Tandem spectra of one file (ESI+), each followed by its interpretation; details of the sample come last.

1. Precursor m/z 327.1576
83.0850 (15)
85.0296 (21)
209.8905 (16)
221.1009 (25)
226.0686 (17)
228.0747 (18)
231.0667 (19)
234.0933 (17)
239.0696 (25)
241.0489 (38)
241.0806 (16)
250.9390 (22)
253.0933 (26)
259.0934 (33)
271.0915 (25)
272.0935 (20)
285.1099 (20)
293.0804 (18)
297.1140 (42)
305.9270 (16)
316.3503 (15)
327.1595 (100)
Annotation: Tentative composition C20H23O4+. A better scan would help confirm this. Much of the strong signal is not assigned to this ion. RT 5.2 min.

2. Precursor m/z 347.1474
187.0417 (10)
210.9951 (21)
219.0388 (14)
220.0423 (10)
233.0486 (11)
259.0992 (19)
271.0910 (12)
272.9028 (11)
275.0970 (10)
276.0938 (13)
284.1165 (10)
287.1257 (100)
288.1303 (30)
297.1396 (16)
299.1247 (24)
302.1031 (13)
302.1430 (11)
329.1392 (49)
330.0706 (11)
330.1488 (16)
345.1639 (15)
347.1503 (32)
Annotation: Composition C19H23O6+; not identified further. A better scan would help confirm this. Much of the strong signal is not assigned to this ion. RT 5.2 min.

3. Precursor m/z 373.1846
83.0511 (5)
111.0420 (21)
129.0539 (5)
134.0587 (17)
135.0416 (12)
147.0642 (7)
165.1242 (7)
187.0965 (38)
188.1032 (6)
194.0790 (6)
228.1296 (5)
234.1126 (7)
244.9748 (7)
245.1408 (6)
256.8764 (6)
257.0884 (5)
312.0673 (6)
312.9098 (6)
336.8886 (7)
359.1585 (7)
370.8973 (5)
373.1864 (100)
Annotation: Composition C18H29O8+; not identified further. A better scan would help confirm this. RT 5.2 min.

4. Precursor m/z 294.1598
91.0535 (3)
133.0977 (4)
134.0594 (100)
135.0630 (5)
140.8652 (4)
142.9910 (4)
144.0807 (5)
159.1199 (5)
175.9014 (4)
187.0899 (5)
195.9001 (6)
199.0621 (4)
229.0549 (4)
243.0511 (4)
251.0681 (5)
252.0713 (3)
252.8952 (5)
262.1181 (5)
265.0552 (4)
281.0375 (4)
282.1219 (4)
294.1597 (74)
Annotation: Tentative composition C18H20N3O+. RT 5.3 min.
Peak formulas, by exact mass: 294.1597 C18H20N3O+ precursor | 144.0807 C10H10N+ | 134.0594 C8H8NO+
Ranked candidates for C18H19N3O [M+H]+: N-[2-(1H-indol-3-yl)ethyl]-2-(methylamino)benzamide, CNc1ccccc1C(=O)NCCc1c[nH]c2ccccc12 (0.13) | 4-amino-N-[2-(1H-indol-3-yl)ethyl]-3-methylbenzamide, Cc1cc(C(=O)NCCc2c[nH]c3ccccc23)ccc1N (0.04) | none of these (0.83)

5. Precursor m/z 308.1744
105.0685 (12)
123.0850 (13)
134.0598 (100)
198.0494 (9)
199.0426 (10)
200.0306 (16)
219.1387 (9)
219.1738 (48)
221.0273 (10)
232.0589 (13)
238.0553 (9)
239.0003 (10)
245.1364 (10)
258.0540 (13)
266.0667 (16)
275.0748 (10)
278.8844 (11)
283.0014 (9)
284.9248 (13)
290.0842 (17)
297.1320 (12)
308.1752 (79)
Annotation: Tentative composition C19H22N3O+. A better scan would help confirm this. RT 5.3 min.

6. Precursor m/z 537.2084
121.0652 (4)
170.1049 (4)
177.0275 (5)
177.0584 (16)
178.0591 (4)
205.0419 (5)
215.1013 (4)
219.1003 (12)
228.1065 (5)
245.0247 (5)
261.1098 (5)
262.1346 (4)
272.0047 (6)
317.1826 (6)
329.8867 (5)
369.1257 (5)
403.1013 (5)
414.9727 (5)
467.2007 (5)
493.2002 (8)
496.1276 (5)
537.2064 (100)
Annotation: Tentative composition C30H33O9+. A better scan would help confirm this. RT 5.3 min.

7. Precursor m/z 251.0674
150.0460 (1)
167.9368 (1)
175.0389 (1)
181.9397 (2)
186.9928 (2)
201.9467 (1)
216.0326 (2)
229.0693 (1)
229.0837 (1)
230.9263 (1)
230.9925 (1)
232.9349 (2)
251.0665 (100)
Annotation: Composition C14H12NaO3+; not identified further. This ion alone may not settle the call. RT 5.3 min.

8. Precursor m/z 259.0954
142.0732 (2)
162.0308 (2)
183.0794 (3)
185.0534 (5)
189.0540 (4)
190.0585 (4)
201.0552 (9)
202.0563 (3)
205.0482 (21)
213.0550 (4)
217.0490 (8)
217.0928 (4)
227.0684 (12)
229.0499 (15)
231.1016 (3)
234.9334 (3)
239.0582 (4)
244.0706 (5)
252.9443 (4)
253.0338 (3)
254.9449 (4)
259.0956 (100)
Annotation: Tentative composition C15H15O4+. RT 5.4 min.
Peak formulas, by exact mass: 259.0956 C15H15O4+ precursor | 231.1016 C14H15O3+ (loss of CO) | 229.0499 C13H9O4+ (loss of C2H6) | 227.0684 C14H11O3+ (loss of CH4O) | 217.0490 C12H9O4+ (loss of C3H6) | 213.0550 C13H9O3+ (loss of C2H6O) | 205.0482 C11H9O4+ (loss of C4H6) | 201.0552 C12H9O3+ (loss of C3H6O) | 189.0540 C11H9O3+ (loss of C4H6O) | 183.0794 C13H11O+ (loss of C2H4O3)

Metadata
Organism: Citrus sinensis
Instrument: maXis 4G
Preparation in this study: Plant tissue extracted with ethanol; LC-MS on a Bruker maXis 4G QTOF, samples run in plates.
Genotype: rootstock: Swingle
Health: Sick
Material: Roots
Hlb disease rating: 3.5
Strain: Hamlin
Dataset: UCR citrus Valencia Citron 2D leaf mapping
